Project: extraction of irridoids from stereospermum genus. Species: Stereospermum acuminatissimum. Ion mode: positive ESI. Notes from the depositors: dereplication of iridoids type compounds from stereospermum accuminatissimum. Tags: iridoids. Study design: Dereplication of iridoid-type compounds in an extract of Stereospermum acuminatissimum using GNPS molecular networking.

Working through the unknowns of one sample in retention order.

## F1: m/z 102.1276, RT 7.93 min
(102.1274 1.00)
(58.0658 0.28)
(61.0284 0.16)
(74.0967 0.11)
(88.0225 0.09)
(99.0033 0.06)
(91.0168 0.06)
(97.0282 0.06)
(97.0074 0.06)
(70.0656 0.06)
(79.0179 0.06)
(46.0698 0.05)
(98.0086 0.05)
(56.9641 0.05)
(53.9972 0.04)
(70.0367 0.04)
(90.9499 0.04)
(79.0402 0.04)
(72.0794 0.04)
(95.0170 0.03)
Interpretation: Tentative composition C6H16N+.

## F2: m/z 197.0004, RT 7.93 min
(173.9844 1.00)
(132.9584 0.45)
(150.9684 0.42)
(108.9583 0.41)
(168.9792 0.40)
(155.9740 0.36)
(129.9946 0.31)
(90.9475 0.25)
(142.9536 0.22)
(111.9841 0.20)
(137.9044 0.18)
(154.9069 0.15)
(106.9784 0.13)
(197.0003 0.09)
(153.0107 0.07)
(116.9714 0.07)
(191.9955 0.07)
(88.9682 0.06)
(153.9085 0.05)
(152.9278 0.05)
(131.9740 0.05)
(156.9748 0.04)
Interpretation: Likely inorganic or metal-containing ion. Confidence 0.80.

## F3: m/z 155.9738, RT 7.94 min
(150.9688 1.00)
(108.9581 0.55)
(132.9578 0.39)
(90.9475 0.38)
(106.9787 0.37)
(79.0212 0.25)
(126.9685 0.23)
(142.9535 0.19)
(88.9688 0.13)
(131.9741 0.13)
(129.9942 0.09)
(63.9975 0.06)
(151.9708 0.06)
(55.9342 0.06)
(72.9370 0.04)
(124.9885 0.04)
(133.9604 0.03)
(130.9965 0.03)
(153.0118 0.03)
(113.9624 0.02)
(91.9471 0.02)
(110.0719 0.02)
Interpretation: Likely inorganic or metal-containing ion. Confidence 0.80.

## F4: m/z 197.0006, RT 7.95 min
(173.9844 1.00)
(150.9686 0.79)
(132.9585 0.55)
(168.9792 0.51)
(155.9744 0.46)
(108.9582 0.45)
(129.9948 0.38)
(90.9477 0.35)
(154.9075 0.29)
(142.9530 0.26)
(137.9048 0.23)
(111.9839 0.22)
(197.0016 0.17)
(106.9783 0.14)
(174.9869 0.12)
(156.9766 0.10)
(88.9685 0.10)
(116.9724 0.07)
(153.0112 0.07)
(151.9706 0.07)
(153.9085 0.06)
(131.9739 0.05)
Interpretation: Likely inorganic or metal-containing ion. Confidence 0.80.

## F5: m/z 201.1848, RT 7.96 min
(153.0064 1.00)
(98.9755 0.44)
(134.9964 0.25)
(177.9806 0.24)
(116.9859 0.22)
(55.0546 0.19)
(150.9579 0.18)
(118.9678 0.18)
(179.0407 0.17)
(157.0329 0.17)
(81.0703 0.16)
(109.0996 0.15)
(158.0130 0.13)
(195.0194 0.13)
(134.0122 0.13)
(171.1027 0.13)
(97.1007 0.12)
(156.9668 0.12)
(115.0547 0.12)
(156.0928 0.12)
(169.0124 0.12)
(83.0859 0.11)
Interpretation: Small ions: 97.1007 C7H13+, 83.0859 C6H11+, 55.0546 C4H7+. No confident formula. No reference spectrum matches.

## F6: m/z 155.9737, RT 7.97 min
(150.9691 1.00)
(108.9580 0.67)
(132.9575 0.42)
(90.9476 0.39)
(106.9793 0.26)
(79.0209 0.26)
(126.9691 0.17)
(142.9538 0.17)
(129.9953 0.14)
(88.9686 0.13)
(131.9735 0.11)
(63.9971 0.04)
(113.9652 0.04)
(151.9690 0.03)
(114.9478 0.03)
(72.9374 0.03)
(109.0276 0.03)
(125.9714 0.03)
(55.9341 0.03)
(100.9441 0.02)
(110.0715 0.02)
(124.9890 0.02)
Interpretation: Likely inorganic or metal-containing ion. Confidence 0.80.

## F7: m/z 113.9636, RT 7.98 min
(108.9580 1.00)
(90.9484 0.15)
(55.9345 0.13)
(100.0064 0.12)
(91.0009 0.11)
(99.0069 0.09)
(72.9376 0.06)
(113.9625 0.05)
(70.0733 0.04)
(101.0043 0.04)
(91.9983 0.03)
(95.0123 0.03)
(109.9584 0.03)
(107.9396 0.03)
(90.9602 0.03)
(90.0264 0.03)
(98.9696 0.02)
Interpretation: Likely inorganic or metal-containing ion. Confidence 0.80.

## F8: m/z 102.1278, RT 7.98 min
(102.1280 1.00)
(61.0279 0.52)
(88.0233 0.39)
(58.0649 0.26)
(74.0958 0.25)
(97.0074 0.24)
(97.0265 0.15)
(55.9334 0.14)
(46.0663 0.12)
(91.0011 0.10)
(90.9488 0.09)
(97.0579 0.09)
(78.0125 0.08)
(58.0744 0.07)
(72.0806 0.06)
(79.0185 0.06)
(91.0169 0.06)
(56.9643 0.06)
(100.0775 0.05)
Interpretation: Tentative composition C6H16N+.

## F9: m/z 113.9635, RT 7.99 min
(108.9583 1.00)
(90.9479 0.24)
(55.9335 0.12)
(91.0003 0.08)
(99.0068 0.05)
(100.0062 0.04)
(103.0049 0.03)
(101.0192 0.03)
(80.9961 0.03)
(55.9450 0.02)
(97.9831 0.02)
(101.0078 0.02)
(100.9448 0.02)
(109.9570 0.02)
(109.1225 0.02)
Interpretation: Likely inorganic or metal-containing ion. Confidence 0.80.

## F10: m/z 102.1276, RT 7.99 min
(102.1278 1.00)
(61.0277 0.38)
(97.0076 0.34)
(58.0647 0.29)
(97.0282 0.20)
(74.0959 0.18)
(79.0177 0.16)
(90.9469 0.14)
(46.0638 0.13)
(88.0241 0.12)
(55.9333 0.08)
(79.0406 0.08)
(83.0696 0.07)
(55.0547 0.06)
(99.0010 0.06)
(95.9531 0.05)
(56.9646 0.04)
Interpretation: Tentative composition C6H16N+.

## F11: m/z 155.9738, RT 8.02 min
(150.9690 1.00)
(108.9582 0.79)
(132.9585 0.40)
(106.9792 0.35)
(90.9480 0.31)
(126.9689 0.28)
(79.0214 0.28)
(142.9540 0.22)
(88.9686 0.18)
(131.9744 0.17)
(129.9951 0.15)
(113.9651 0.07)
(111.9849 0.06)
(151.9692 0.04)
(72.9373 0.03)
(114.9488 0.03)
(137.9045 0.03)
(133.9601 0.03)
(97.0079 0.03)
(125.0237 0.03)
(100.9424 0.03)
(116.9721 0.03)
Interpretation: Likely inorganic or metal-containing ion. Confidence 0.80.

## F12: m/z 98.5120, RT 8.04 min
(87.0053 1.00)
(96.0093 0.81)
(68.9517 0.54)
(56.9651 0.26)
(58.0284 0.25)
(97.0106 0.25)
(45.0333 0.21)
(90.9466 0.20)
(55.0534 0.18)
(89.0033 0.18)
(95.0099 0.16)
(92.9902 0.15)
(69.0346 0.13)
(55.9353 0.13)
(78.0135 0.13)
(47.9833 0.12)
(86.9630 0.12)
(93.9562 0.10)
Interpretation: No confident formula. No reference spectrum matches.

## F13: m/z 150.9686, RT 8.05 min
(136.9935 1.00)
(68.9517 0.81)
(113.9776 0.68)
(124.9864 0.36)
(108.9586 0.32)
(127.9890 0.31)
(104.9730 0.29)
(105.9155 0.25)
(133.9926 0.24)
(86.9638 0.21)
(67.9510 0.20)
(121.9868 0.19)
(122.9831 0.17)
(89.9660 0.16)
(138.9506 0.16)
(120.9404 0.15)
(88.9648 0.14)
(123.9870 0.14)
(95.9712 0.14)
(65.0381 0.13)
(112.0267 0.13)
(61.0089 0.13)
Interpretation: Likely inorganic or metal-containing ion. Confidence 0.65.

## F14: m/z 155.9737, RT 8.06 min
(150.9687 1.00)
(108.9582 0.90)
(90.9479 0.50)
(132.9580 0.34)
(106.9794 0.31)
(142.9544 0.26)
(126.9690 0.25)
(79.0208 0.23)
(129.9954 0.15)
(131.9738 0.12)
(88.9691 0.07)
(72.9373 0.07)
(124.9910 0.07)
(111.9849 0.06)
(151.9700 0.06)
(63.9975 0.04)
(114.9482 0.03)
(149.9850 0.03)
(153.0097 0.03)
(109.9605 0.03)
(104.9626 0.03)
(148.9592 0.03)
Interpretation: Likely inorganic or metal-containing ion. Confidence 0.80.

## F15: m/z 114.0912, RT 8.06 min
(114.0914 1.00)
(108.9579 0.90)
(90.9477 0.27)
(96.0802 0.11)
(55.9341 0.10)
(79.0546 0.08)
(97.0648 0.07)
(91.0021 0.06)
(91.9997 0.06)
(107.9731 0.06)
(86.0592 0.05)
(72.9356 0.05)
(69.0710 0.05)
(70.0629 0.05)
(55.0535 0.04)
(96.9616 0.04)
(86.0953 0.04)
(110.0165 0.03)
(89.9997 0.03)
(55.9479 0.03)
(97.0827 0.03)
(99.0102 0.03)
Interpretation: Tentative composition C6H12NO+. The call may need more than this one scan. Some main peaks are unassigned, so the spectrum may be mixed.

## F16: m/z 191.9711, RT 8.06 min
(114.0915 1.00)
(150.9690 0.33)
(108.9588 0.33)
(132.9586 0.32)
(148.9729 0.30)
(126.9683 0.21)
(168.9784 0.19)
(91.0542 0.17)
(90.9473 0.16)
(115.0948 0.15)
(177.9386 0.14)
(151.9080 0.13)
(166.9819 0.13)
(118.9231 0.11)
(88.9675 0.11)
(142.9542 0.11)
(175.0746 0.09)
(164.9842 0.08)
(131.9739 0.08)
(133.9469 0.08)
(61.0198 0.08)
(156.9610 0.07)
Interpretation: Likely inorganic or metal-containing ion. Confidence 0.65.

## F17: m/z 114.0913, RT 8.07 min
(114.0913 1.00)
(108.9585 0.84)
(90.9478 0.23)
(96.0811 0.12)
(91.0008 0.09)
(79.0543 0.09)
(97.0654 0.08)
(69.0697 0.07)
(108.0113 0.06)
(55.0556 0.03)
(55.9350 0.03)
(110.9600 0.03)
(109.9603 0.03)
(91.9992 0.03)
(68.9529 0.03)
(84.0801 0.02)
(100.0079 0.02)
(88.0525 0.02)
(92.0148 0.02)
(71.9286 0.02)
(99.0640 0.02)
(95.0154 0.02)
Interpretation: C6H12NO+; most likely C6H11NO as [M+H]+. No structure assigned.

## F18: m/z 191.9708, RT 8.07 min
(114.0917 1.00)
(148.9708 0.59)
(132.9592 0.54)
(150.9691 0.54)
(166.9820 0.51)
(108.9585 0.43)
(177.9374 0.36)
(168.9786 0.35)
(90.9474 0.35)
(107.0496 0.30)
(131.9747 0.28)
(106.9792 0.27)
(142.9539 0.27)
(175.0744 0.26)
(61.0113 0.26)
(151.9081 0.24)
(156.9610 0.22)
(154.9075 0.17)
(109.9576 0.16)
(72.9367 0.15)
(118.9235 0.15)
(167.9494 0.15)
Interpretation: Likely inorganic or metal-containing ion. Confidence 0.65.

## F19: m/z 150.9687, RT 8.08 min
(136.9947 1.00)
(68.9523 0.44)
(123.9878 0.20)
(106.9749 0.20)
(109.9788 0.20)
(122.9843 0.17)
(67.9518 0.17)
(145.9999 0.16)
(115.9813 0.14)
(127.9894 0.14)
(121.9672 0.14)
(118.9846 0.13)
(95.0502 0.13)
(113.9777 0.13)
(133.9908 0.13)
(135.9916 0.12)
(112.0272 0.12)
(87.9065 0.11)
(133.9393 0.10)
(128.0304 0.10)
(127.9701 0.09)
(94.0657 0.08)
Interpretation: Likely inorganic or metal-containing ion. This scan alone may not settle the call. Confidence 0.78.

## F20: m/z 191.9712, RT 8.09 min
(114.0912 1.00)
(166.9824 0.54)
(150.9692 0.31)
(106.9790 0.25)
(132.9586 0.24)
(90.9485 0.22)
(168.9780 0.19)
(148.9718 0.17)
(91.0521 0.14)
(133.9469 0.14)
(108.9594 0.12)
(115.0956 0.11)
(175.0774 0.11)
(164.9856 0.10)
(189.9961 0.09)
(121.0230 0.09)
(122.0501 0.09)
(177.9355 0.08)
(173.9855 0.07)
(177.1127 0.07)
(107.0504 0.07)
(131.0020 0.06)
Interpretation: No confident formula. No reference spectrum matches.

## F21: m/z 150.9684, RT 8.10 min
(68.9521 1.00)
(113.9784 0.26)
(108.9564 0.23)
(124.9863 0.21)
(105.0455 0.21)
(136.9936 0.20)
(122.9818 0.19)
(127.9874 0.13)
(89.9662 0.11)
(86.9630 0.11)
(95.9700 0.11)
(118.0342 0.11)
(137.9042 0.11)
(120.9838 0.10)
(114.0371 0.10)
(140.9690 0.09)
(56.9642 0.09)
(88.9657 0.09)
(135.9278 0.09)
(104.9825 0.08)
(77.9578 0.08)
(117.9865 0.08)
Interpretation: Likely inorganic or metal-containing ion. Confidence 0.65.

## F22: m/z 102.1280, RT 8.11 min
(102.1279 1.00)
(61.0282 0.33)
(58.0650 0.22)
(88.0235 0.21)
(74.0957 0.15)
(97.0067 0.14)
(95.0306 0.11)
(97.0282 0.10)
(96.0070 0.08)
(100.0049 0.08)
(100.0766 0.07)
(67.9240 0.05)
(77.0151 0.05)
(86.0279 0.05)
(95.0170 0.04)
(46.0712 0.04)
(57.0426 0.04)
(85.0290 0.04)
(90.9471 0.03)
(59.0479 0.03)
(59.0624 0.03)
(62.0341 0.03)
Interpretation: Small ions: 58.0650 C3H8N+. No confident formula. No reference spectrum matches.
